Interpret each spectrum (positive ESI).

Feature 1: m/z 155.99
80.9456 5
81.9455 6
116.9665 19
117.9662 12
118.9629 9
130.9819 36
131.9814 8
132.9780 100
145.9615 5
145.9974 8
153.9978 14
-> Reads as inorganic or metal-containing ion. Retention 0.7 min.

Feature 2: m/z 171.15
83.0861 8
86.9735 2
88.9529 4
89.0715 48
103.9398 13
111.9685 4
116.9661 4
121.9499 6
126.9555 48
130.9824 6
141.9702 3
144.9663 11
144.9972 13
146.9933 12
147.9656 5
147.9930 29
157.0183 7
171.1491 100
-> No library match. No confident formula. Small ions: 89.0715 C3H9N2O+, 83.0861 C6H11+. Retention 0.6 min.

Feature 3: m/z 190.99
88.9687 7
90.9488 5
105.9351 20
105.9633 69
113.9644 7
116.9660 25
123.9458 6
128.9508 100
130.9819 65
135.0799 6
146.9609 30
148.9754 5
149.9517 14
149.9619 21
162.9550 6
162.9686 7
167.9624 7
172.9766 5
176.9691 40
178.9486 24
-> Reads as inorganic or metal-containing ion. Retention 0.7 min.

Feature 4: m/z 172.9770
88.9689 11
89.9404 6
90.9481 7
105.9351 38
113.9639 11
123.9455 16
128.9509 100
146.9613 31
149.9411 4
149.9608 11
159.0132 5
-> Reads as inorganic or metal-containing ion. Retention 0.6 min.

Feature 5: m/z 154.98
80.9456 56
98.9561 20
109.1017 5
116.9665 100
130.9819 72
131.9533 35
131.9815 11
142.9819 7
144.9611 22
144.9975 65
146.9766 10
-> Reads as inorganic or metal-containing ion. Retention 0.6 min.

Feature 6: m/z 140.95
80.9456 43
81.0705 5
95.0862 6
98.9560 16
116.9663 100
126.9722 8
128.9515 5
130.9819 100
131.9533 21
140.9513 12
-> Reads as inorganic or metal-containing ion. Retention 0.6 min.

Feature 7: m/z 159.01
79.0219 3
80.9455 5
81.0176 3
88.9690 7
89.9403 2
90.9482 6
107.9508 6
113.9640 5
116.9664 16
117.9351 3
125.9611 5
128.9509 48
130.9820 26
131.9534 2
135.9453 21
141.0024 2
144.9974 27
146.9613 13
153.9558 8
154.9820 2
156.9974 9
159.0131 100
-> Reads as inorganic or metal-containing ion. Retention 0.6 min.

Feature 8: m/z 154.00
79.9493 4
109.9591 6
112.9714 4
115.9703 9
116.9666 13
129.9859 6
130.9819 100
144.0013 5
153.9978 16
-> Reads as inorganic or metal-containing ion. Retention 0.7 min.

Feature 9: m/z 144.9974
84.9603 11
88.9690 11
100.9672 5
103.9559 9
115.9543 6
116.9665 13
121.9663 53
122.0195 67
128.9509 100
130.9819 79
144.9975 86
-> Reads as inorganic or metal-containing ion. Retention 0.6 min.

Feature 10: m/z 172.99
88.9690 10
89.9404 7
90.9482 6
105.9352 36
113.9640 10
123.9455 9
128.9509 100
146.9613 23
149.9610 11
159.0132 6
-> Reads as inorganic or metal-containing ion. Retention 0.6 min.

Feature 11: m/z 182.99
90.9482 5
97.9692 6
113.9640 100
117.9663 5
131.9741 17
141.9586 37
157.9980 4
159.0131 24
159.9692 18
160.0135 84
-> Reads as inorganic or metal-containing ion. Retention 0.6 min.

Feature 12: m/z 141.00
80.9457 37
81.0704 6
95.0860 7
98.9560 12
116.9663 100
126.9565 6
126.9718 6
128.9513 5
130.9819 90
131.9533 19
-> Reads as inorganic or metal-containing ion. Retention 0.6 min.

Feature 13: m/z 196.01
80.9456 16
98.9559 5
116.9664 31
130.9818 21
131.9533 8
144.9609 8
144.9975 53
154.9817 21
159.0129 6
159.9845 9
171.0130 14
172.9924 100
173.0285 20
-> Reads as inorganic or metal-containing ion. Retention 0.6 min.

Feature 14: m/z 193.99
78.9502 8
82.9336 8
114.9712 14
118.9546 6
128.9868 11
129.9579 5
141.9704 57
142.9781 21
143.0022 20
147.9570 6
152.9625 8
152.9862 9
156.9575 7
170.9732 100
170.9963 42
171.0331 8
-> Reads as inorganic or metal-containing ion. Retention 0.6 min.

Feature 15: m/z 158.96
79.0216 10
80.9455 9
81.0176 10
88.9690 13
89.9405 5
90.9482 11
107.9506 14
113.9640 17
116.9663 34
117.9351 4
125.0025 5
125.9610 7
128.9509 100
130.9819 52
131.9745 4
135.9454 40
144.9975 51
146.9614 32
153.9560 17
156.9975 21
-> Reads as inorganic or metal-containing ion. Retention 0.6 min.

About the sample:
MS platform: Q Exactive
Run details: dose: 100 pM; run type: standard; material: mixture of 137 standard compounds; method: Q Exactive
Study: 137 Standarts QE No Background
Tags: Calibration Curve, 137 Standards
